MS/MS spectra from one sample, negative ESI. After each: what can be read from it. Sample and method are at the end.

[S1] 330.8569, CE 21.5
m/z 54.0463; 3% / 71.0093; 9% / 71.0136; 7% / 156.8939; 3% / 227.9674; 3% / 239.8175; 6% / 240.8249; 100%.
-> Likely inorganic or metal-containing ion. (p = 0.80). RT = 38.9 min

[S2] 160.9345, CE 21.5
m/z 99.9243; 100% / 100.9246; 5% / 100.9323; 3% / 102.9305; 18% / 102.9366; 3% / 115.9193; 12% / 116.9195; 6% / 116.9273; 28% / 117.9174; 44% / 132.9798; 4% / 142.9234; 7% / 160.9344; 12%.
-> Likely inorganic or metal-containing ion. (p = 0.80) The spectrum may be mixed. RT = 38.9 min

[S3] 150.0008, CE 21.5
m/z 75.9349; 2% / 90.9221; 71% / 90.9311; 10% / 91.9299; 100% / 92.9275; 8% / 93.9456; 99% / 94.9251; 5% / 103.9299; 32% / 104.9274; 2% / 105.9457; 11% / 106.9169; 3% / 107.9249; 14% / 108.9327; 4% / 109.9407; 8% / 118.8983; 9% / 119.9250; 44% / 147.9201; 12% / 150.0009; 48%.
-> Likely inorganic or metal-containing ion. (p = 0.80) The spectrum may be mixed. RT = 38.9 min

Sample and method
Organism or sample type: Solanum lycopersicum
Instrument: Thermo Q Exactive Plus Orbitrap
Preparation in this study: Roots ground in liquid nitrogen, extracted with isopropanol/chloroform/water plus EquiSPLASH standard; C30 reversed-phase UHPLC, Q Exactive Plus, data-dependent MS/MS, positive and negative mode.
Method: C30 reversed phase, negative mode
Material: roots
Extract: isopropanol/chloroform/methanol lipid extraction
Strain: Moneymaker
Treatment: control (no waterlogging)
Study: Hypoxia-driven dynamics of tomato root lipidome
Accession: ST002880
